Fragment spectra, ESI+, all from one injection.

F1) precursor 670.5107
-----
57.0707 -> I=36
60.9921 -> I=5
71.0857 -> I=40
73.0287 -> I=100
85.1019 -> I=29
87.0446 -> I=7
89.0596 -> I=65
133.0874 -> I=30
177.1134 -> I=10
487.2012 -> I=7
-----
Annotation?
Likely formula C34H68O11 ([M+NH4]+, ion C34H72NO11+). (p = 0.76). tR 347 s.
Peak formulas, by exact mass: m/z 57.0707 C4H9+ | m/z 60.9921 CHO3+ | m/z 71.0857 C5H11+ | m/z 73.0287 C3H5O2+ | m/z 85.1019 C6H13+ | m/z 87.0446 C4H7O2+ | m/z 89.0596 C4H9O2+

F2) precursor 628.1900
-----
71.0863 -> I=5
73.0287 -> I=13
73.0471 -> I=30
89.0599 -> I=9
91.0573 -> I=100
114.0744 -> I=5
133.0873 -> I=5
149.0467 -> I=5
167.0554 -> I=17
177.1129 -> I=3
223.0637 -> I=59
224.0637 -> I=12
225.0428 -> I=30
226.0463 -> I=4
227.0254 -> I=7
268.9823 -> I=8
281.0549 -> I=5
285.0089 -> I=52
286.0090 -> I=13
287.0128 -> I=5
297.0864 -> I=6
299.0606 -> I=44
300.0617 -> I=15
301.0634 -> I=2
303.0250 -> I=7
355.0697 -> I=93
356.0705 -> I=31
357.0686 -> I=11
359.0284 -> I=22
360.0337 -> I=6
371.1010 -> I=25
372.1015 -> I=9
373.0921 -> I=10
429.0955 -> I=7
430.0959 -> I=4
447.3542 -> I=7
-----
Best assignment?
Likely siloxane background ion. (p = 0.95). tR 347 s.

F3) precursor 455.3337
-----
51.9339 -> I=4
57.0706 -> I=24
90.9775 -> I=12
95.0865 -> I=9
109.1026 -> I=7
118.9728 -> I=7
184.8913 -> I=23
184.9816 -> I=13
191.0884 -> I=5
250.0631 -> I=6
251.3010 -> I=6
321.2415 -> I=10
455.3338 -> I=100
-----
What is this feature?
Composition C24H48NaO6+; not identified further. This ion alone may not settle the call. tR 350 s.

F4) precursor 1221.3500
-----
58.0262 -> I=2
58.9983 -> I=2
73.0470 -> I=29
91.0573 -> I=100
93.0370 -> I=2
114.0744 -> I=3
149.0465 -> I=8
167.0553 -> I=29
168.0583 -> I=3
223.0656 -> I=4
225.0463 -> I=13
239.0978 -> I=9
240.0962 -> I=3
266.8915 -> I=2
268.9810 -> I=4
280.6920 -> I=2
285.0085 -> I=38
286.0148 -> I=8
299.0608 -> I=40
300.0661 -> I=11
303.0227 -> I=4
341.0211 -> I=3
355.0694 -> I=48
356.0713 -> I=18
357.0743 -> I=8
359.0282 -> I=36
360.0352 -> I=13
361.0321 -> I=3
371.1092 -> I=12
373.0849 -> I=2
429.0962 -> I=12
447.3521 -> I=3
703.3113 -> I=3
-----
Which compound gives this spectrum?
Likely siloxane background ion. (p = 0.95). tR 345 s.

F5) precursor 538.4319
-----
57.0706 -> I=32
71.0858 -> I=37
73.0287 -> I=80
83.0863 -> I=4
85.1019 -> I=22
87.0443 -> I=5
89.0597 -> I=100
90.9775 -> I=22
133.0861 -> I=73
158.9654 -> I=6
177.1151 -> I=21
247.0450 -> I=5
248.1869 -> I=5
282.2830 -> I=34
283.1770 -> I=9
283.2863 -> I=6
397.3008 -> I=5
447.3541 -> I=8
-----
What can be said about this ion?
Best ion formula, uncertain: C28H60NO8+. (p = 0.74). tR 349 s.
Peak formulas, by exact mass: m/z 57.0706 C4H9+ | m/z 71.0858 C5H11+ | m/z 73.0287 C3H5O2+ | m/z 83.0863 C6H11+ | m/z 85.1019 C6H13+ | m/z 87.0443 C4H7O2+ | m/z 177.1151 C11H15NO+•

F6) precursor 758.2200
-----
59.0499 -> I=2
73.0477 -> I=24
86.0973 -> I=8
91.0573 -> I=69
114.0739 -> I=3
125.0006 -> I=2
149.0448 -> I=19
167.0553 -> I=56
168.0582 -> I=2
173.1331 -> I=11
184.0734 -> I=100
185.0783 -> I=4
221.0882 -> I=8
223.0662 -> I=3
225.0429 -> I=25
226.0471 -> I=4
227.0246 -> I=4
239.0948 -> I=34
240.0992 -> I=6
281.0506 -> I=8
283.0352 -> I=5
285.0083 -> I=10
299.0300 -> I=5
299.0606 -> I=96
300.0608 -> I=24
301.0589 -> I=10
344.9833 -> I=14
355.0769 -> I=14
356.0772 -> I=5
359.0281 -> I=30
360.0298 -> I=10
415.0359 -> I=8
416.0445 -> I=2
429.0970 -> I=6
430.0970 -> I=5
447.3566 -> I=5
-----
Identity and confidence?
Likely siloxane background ion. (p = 0.95). tR 342 s.

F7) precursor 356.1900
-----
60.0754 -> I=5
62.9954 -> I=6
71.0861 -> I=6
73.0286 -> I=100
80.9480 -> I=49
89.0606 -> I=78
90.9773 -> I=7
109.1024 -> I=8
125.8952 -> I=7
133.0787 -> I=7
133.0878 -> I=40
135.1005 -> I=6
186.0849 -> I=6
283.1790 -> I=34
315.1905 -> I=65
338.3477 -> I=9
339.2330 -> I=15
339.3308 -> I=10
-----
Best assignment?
Formula: undetermined. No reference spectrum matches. tR 350 s.

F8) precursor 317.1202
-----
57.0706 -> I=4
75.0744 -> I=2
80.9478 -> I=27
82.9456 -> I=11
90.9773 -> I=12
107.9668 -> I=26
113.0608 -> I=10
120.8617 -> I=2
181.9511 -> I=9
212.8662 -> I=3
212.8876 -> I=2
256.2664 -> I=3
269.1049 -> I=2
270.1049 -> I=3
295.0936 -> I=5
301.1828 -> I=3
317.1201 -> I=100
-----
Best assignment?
Best ion formula, uncertain: C12H22NaO8+. This ion alone may not settle the call. tR 349 s.

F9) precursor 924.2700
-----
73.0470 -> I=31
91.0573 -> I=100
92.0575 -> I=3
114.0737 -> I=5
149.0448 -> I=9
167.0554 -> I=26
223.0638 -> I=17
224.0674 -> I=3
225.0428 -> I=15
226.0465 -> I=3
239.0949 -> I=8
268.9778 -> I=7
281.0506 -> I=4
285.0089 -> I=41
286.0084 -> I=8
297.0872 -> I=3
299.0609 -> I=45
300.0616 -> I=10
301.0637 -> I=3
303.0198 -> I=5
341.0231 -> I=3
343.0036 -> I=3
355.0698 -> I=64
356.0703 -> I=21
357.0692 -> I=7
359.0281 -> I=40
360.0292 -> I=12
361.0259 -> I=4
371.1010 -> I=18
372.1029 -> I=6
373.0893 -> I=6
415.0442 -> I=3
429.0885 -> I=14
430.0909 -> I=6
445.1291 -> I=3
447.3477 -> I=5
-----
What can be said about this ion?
Likely siloxane background ion. (p = 0.95). tR 348 s.

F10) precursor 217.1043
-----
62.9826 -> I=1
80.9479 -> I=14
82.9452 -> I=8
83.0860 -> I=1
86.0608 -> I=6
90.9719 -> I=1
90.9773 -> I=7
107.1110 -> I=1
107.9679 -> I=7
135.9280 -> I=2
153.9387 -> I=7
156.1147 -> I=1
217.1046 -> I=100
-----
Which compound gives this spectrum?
Likely inorganic or metal-containing ion. A better scan would help confirm this. (p = 0.78). tR 342 s.

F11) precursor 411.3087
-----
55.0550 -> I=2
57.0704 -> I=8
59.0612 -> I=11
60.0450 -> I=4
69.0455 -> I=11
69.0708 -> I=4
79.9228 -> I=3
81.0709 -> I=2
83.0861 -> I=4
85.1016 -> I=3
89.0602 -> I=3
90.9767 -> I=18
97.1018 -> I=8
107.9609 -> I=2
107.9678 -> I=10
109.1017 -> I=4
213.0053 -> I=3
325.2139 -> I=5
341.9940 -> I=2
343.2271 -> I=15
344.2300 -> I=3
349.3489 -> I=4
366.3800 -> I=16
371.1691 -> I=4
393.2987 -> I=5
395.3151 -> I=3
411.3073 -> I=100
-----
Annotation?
Mass differences fit H2O to 393.2987. Formula: undetermined. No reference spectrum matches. tR 350 s.

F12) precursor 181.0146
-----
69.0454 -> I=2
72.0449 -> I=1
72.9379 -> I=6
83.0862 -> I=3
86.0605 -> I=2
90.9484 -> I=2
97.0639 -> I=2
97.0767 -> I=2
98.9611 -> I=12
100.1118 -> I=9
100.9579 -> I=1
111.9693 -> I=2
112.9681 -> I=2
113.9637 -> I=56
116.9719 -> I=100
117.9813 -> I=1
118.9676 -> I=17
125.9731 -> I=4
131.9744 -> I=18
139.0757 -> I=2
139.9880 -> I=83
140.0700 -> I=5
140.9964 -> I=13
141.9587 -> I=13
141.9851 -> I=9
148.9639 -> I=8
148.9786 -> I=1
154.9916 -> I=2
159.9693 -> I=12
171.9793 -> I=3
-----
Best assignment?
Likely inorganic or metal-containing ion. (p = 0.80). tR 345 s.

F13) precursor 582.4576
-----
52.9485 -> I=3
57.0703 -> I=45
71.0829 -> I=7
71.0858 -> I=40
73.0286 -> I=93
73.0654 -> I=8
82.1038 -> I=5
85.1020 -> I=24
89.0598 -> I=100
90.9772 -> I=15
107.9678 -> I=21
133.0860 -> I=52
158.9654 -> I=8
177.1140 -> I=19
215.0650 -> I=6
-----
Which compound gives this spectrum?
Likely formula C30H60O9 ([M+NH4]+, ion C30H64NO9+). (p = 0.82). tR 348 s.
Peak formulas, by exact mass: m/z 57.0703 C4H9+ | m/z 71.0858 C5H11+ | m/z 73.0286 C3H5O2+ | m/z 73.0654 C4H9O+ | m/z 85.1020 C6H13+ | m/z 89.0598 C4H9O2+ | m/z 133.0860 C6H13O3+ | m/z 177.1140 C11H15NO+•

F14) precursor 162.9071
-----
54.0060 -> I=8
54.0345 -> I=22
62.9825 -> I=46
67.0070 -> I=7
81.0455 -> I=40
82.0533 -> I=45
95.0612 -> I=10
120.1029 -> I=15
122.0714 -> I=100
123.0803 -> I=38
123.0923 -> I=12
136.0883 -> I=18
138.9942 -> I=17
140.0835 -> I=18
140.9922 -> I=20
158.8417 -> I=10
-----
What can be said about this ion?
Formula: undetermined. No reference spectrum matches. tR 350 s.

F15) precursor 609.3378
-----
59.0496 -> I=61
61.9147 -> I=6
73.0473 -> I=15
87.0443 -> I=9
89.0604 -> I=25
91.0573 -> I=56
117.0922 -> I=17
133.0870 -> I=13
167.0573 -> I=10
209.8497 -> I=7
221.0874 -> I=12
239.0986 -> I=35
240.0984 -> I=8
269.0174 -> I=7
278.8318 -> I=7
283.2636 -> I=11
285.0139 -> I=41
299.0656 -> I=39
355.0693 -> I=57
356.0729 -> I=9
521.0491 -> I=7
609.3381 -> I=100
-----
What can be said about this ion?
Likely siloxane background ion. A better scan would help confirm this. (p = 0.93). tR 341 s.

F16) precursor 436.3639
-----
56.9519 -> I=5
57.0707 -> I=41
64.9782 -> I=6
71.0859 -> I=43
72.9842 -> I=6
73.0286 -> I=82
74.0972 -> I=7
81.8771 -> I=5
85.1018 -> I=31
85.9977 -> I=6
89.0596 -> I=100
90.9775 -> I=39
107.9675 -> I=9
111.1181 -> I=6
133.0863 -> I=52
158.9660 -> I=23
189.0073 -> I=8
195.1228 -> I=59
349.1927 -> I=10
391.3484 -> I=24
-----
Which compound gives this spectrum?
Likely formula C23H46O6 ([M+NH4]+, ion C23H50NO6+). Class: Carboxylic acids and derivatives. A better scan would help confirm this. (p = 0.76). tR 345 s.
Ranked candidates for C23H46O6 [M+NH4]+: 0.17 CCCCCCCCCCCCCCOCCOCCOCCOCCOC=O (in silico) | 0.83 something else
Peak formulas, by exact mass: m/z 57.0707 C4H9+ | m/z 71.0859 C5H11+ | m/z 73.0286 C3H5O2+ | m/z 85.1018 C6H13+ | m/z 195.1228 C8H19O5+

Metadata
Acquired on: Q Exactive
Preparation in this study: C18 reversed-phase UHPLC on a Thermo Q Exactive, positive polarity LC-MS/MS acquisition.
Run type: standard
Method: C18 RP-UHPLC, positive mode, Q Exactive
Title: ONR HumanStudy
